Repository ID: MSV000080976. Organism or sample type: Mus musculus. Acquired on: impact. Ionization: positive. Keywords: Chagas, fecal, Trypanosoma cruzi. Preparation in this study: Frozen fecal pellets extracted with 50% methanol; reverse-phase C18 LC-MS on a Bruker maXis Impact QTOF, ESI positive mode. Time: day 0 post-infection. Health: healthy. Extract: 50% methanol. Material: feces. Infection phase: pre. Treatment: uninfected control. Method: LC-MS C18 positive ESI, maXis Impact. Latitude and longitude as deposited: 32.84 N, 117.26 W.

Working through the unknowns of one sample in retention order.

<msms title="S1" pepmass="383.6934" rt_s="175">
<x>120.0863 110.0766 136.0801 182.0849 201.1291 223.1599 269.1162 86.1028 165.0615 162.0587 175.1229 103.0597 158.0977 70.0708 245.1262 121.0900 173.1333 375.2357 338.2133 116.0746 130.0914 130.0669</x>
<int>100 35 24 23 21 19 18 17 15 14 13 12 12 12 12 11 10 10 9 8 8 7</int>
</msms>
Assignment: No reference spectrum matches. No formula scored well. Small ions: 158.0977 C11H12N+, 130.0669 C9H8N+.

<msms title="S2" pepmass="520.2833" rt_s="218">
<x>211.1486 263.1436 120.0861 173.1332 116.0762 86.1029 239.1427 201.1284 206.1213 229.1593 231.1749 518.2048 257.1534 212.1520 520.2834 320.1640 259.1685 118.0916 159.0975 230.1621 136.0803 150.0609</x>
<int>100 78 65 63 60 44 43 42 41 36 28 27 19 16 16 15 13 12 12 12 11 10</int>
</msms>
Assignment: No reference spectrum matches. No formula scored well.

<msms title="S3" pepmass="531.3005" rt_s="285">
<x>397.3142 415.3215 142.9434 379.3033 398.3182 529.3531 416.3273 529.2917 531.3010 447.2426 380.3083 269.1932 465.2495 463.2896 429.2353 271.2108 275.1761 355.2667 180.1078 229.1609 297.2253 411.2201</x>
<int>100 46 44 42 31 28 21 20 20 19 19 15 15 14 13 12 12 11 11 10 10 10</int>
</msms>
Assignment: Best ion formula, uncertain: C27H47O8S+.

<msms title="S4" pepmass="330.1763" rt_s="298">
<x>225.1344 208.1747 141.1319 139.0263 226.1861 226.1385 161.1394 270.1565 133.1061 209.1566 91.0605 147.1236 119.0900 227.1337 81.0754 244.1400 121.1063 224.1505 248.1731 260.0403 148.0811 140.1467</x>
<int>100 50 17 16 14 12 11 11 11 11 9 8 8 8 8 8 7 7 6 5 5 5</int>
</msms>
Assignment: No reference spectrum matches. No formula scored well. Losses from the precursor: C2H4O2 to 270.1565. Small ions: 161.1394 C6H17N4O+, 147.1236 C5H15N4O+.

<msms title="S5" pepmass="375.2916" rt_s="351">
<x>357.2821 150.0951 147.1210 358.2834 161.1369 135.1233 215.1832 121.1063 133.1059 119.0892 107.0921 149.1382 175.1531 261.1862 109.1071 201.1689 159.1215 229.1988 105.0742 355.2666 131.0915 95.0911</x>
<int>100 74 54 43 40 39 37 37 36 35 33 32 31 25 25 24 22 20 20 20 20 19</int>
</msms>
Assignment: Composition C24H39O3+; not identified further. Much of the strong signal is not assigned to this ion.

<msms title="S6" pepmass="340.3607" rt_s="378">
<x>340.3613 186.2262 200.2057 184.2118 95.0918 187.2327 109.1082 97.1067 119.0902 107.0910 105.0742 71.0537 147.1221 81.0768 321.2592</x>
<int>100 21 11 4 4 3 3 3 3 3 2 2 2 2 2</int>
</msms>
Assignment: Best ion formula, uncertain: C22H46NO+. A better scan would help confirm this.

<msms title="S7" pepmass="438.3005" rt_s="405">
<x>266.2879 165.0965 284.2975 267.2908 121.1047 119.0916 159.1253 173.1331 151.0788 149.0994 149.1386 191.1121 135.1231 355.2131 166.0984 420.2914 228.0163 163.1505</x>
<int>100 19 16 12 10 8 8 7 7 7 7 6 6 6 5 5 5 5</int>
<label>"C18H36N+" "" "C18H38NO+" "" "" "" "" "C13H17+" "" "" "" "" "" "" "" "C21H43NO5P+ loss of H2O" "" "C12H19+"</label>
</msms>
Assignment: Probably LPE O-16:1, C21H44NO6P, as [M+H]+. (p = 0.72)

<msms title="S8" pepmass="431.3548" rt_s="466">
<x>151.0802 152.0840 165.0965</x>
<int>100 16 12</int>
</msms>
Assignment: Composition C28H47O3+; not identified further. A better scan would help confirm this. Much of the strong signal is not assigned to this ion.

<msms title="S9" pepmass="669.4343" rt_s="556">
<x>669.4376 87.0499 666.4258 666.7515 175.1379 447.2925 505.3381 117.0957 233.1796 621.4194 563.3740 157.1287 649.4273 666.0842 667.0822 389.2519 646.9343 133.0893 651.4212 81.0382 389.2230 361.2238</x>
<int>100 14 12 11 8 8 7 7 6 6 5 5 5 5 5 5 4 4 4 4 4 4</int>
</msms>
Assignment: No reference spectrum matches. No formula scored well. Losses from the precursor: H2O to 651.4212, HF to 649.4273.
